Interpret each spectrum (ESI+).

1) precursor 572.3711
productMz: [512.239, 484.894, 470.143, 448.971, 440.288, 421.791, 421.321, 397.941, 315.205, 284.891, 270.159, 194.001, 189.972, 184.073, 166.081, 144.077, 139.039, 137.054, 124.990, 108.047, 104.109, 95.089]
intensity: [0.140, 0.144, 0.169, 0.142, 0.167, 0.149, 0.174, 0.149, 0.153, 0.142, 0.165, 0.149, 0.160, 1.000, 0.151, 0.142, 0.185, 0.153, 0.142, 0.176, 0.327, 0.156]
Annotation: Ion formula probably C30H55NO7P+. Some main peaks are unassigned, so the spectrum may be mixed. It comes off at 9.1 min.

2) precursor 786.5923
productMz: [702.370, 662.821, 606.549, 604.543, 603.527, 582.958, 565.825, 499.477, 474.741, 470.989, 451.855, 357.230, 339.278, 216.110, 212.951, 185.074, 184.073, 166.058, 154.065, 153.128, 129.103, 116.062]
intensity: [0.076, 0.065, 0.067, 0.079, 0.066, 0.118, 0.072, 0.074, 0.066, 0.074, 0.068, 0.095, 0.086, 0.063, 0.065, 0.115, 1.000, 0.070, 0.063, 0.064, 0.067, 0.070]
annotation: [null, null, null, null, null, null, null, null, null, null, null, null, null, null, null, null, "C5H15NO4P+", null, "C11H8N+", "C10H17O+", null, null]
Annotation: Ion formula probably C44H85NO8P+. A better scan would help confirm this. It comes off at 10.6 min.

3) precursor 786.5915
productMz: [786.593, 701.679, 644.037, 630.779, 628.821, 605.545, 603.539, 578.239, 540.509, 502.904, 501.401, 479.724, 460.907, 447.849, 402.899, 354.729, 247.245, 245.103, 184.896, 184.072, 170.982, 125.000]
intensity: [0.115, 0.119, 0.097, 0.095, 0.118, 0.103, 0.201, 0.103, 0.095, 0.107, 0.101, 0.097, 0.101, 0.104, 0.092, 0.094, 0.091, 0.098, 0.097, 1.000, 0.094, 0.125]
annotation: ["precursor", null, null, null, null, null, null, null, null, null, null, null, null, null, null, null, null, null, null, "C5H15NO4P+", "C6H4O4P+", "C2H6O4P+"]
Annotation: Ion formula probably C44H85NO8P+. A better scan would help confirm this. It comes off at 10.1 min.

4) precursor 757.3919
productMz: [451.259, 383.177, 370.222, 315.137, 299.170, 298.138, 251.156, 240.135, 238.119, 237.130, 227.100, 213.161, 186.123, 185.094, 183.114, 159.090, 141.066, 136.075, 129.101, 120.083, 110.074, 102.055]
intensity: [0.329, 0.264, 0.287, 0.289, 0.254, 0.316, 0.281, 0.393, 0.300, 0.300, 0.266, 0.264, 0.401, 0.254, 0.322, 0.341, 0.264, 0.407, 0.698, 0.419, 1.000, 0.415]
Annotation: By mass alone: 102.055 C4H8NO2+. It comes off at 7.3 min.

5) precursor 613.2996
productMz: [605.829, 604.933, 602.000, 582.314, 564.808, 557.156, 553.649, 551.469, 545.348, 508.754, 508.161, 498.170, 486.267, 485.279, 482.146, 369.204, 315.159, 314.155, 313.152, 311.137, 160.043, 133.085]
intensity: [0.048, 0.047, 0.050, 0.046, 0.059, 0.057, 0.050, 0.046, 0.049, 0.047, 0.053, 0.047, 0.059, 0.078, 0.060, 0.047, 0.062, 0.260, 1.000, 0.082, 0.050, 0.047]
annotation: [null, null, null, null, null, null, null, null, null, null, null, null, null, "C31H37N2O3+", null, null, null, null, null, null, null, null]
Annotation: Ion C35H41N4O6+, likely [M+H]+ of C35H40N4O6; structure open. A better scan would help confirm this. It comes off at 8.9 min.
Candidates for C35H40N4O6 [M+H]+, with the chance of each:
C=CC1=C(C)C(=Cc2[nH]c(Cc3[nH]c(C=C4NC(=O)C(C)=C4C=C)c(C)c3CCC(=O)OC)c(CCC(=O)OC)c2C)NC1=O, p=30%
C=CC1=C(C)C(=O)NC1=Cc1[nH]c(Cc2[nH]c(C=C3NC(=O)C(C)=C3C=C)c(C)c2CC(C)C(=O)O)c(CC(C)C(=O)O)c1C, p=5%
other, p=65%

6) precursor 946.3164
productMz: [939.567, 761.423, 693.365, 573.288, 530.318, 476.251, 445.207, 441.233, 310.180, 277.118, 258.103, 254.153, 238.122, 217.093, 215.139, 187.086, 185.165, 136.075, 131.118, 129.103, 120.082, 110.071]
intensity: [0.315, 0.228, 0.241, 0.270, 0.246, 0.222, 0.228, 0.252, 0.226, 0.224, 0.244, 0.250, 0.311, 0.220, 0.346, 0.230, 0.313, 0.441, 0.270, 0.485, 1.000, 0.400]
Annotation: By mass alone: 129.103 C6H13N2O+. It comes off at 7.7 min.

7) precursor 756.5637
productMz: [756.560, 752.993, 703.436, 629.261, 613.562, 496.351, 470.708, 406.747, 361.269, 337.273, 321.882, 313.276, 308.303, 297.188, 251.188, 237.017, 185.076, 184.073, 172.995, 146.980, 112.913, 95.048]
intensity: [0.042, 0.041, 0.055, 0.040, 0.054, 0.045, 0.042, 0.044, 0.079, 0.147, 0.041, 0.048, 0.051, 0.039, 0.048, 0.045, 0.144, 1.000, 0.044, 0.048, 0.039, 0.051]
annotation: ["precursor", null, null, null, null, null, null, null, null, null, null, null, "C19H38N3+", null, null, null, null, "C5H15NO4P+", null, null, null, "C6H7O+"]
Annotation: A weak lead: SM 36:5;O3, C41H75N2O7P, [M+NH4]+. It comes off at 13.1 min.

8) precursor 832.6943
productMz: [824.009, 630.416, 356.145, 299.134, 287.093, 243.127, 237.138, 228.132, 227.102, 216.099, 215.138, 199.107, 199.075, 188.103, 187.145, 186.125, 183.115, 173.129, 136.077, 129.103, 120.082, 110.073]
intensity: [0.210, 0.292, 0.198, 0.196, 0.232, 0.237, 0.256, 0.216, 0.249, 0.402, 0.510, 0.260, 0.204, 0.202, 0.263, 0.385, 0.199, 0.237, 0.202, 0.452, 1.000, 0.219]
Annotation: By mass alone: 136.077 C8H10NO+, 129.103 C6H13N2O+, 120.082 C8H10N+. Commonly read as 136.077 (tyrosine immonium), 120.082 (phenylalanine immonium), though other structures fit. It comes off at 7.7 min.

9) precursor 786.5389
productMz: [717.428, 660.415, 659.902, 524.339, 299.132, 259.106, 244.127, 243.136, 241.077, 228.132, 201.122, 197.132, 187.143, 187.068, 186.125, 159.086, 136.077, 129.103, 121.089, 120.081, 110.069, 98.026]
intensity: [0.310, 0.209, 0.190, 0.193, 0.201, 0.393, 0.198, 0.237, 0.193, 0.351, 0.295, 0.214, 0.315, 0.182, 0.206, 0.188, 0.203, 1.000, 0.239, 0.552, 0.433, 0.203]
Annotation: By mass alone: 136.077 C8H10NO+, 129.103 C6H13N2O+, 120.081 C8H10N+. Commonly read as 136.077 (tyrosine immonium), 120.081 (phenylalanine immonium), though other structures fit. It comes off at 7.3 min.

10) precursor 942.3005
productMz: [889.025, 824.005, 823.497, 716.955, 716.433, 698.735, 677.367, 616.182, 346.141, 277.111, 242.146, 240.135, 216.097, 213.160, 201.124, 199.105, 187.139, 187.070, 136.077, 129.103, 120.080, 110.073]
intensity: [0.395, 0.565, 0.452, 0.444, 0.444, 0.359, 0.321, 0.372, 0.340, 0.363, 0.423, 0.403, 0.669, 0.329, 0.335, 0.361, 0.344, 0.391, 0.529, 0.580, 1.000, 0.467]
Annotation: By mass alone: 129.103 C6H13N2O+, 120.080 C8H10N+. Commonly read as 120.080 (phenylalanine immonium), though other structures fit. It comes off at 7.3 min.

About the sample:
Species: Homo sapiens
Mass spectrometer: maXis
Preparation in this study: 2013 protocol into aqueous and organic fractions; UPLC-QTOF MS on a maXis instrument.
Method: aqueous extract, maXis
Material: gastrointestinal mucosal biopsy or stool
Title: Human dataset
Tags: Human, Gastrointestinal tract
